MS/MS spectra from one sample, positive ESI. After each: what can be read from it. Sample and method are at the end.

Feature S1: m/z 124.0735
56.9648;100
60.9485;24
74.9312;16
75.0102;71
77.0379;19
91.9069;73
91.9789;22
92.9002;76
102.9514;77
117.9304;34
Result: Tentative composition C5H11NNaO+. Another ion of the same compound would help confirm this. Some main peaks are unassigned, so the spectrum may be mixed. Retention 351 s.

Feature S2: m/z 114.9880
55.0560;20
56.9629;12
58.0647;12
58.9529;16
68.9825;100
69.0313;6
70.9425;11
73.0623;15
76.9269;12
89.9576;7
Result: Reads as inorganic or metal-containing ion. Confidence 0.80. Retention 354 s.

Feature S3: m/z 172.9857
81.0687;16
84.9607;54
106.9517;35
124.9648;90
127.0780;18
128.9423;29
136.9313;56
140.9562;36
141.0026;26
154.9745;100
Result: Reads as inorganic or metal-containing ion. Confidence 0.80. Retention 355 s.

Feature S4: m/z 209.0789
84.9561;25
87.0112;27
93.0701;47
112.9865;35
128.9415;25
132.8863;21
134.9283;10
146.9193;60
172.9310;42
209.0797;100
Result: No confident formula. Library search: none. Retention 358 s.

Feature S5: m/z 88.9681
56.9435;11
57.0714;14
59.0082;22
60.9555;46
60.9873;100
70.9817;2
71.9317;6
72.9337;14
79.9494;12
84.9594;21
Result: Reads as inorganic or metal-containing ion. Confidence 0.80. Retention 360 s.

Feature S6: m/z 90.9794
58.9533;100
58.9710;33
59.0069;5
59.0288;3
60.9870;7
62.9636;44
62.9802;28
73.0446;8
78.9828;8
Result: Reads as inorganic or metal-containing ion. Confidence 0.80. Retention 362 s.

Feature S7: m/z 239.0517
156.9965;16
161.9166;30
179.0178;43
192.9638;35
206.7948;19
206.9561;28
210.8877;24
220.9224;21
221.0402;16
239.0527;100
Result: Reads as inorganic or metal-containing ion. Confidence 0.65. Retention 363 s.

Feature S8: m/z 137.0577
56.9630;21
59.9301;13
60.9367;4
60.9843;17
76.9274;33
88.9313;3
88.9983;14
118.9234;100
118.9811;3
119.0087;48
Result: The ion is C6H10NaO2+. Another ion of the same compound would help confirm this. Some main peaks are unassigned, so the spectrum may be mixed. Retention 364 s.

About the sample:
Organism: Mus musculus
Instrument: 6545 Q-TOF LC/MS
Sample metadata: treatment: ARDS, sham treatment; health: ARDS; latitude and longitude as deposited: 40.00 N, 83.02 W; extract: chloroform-methanol-water (1:3:1); material: bronchoalveolar lavage fluid
Data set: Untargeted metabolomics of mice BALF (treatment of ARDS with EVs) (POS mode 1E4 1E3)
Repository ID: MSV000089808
